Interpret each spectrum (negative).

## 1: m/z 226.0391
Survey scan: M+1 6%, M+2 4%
strong (>30%): 79.9575 166.0181 [C4H8NO4S-] 202.0788 203.0871
medium (5-30%): 80.9653 [HO3S-] 136.0076 [C3H6NO3S-] 201.0716 226.0391 [precursor]
Interpretation: Tentatively 2-(2-oxoethylamino)ethanesulfonic acid, O=CCNCCS(=O)(=O)O (C4H9NO4S, [M+CH3COO]-). Another ion of the same compound would help confirm this. Retention time: 5.7 min. CE 40.

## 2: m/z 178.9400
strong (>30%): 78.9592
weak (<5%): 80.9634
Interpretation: Likely inorganic or metal-containing ion. The spectrum may be mixed. Retention time: 5.6 min. CE 40.

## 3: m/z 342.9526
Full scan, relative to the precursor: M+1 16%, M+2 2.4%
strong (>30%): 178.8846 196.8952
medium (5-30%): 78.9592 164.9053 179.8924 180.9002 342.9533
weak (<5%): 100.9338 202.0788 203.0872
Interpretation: Likely inorganic or metal-containing ion. Retention time: 5.5 min. CE 40.

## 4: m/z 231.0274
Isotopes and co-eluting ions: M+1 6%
strong (>30%): 78.9592 [O3P- metaphosphate] 96.9698 [H2O4P- dihydrogen phosphate] 201.0718 202.0788 203.0871
medium (5-30%): 231.0277 [precursor]
Interpretation: Likely Xylitol 5-phosphate, O=P(O)(O)OCC(O)C(O)C(O)CO (C5H13O8P, [M-H]-). Class: Organic phosphoric acids and derivatives. Retention time: 5.6 min. CE 40.
Ranked candidates for C5H13O8P [M-H]-: Xylitol 5-phosphate, O=P(O)(O)OCC(O)C(O)C(O)CO (0.74) | none of these (0.26)

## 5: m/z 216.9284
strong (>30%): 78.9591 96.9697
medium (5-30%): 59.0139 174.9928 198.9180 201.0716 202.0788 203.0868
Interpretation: Likely inorganic or metal-containing ion. Retention time: 5.6 min. CE 40.

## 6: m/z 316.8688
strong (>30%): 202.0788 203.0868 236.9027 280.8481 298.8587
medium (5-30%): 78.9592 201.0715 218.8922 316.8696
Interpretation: Likely inorganic or metal-containing ion. Retention time: 5.6 min. CE 40.

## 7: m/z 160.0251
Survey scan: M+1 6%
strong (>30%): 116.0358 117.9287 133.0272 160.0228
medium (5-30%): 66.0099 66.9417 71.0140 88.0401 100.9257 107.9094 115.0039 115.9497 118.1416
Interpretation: Ion formula C5H6NO5-; adduct and structure open. Retention time: 5.5 min. CE 40.

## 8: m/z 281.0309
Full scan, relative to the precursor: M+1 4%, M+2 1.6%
strong (>30%): 78.9592 [O3P-] 140.0121 [C2H7NO4P-] 201.0715 202.0788 203.0873
Interpretation: Best ion formula, uncertain: C4H15N2O8P2-. Another ion of the same compound would help confirm this. Retention time: 5.7 min. CE 40.

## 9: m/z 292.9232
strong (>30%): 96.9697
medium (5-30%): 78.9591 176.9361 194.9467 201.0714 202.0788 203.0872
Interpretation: Likely inorganic or metal-containing ion. Retention time: 5.6 min. CE 40.

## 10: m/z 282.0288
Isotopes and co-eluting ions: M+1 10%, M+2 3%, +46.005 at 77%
strong (>30%): 80.9652 [HO3S-] 114.0198 [C4H4NO3-] 174.0411 [C6H8NO5-] 202.0788 203.0871 282.0292 [precursor]
medium (5-30%): 79.9575 124.0077 [C2H6NO3S-] 201.0714
weak (<5%): 96.9700 178.0179 222.0072 [C6H8NO6S-] 238.0398
Interpretation: Likely formula C8H13NO8S ([M-H]-, ion C8H12NO8S-). Retention time: 5.6 min. CE 40.

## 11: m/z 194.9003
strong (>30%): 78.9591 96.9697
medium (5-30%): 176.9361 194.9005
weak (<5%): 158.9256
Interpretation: Likely inorganic or metal-containing ion. The spectrum may be mixed. Retention time: 5.6 min. CE 40.

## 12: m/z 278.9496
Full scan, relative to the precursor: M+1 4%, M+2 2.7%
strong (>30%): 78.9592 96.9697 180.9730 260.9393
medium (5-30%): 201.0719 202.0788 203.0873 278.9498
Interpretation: Likely inorganic or metal-containing ion. Retention time: 5.6 min. CE 40.

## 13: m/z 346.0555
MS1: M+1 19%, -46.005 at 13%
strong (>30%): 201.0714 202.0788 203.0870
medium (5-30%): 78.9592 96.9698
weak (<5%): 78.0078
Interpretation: Best ion formula, uncertain: C10H13N5O7P-. Much of the strong signal is not assigned to this ion. Retention time: 5.7 min. CE 30.

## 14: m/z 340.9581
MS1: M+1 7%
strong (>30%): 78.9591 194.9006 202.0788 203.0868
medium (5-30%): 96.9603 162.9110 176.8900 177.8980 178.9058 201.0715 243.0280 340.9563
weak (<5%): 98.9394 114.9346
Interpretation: Likely inorganic or metal-containing ion. Retention time: 5.6 min. CE 40.

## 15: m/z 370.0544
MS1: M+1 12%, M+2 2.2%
strong (>30%): 78.9592 [O3P-] 370.0551 [precursor]
medium (5-30%): 96.9698 [H2O4P-] 202.0788 203.0874
weak (<5%): 201.0717
Interpretation: Likely formula C11H20NO12P ([M-H-H2O]-, ion C11H17NO11P-). Another ion of the same compound would help confirm this. Retention time: 5.6 min. CE 40.

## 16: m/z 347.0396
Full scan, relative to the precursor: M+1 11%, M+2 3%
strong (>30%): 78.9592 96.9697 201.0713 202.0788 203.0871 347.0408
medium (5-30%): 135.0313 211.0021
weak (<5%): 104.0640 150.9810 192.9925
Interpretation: Tentatively Inosine-5'-monophosphate, O=c1nc[nH]c2c1ncn2C1OC(COP(=O)(O)O)C(O)C1O (C10H13N4O8P, [M-H]-). Much of the strong signal is not assigned to this ion. Retention time: 5.5 min. CE 30.

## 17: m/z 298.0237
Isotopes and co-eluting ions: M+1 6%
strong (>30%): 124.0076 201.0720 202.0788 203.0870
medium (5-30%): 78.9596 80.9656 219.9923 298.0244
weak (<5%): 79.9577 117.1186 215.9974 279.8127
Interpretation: Likely calcium adduct ion: CaC10H12NO7-. Retention time: 5.6 min. CE 40.

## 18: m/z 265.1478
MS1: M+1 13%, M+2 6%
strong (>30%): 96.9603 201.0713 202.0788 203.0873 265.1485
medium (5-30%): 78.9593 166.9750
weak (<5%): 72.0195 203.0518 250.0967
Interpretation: Ion formula C12H25O4S-; adduct and structure open. Much of the strong signal is not assigned to this ion. Retention time: 5.6 min. CE 40.

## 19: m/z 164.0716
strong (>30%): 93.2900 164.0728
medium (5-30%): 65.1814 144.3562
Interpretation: Ion formula C9H10NO2-; adduct and structure open. A better scan would help confirm this. Retention time: 5.6 min. CE 10.

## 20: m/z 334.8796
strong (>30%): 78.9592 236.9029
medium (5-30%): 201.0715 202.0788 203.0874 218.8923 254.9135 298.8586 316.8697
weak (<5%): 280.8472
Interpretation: Likely inorganic or metal-containing ion. Retention time: 5.6 min. CE 40.

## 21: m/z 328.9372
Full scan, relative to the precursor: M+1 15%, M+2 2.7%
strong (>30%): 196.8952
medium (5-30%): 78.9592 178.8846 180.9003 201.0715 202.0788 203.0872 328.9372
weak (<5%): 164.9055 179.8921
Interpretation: Likely inorganic or metal-containing ion. Retention time: 5.5 min. CE 40.

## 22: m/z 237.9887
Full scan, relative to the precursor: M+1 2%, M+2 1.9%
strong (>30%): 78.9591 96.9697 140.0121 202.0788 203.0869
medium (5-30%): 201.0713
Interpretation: Likely inorganic or metal-containing ion. Retention time: 5.7 min. CE 40.

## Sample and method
Mass spectrometer: Thermo Orbitrap Exploris 120
Run type: pooled QC
Sample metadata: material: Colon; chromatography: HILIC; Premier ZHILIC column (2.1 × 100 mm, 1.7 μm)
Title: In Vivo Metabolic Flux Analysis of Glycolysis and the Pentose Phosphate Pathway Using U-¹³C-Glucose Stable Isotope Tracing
